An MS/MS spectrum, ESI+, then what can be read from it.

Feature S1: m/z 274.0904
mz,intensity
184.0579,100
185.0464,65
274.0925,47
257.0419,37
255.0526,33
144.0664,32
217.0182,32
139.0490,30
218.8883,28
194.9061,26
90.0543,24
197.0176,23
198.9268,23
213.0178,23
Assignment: Low-mass fragments fit 90.0543 C3H8NO2+. tR 109 s.

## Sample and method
Organism or sample type: Homo sapiens
Mass spectrometer: maXis
This injection: method: C18 reverse phase, ESI positive, maXis; material: facial skin swab; clinical group: healthy; extract: ethanol-water 1:1
Title: Shiseido skin samples
Keywords: skin, beauty products
Accession: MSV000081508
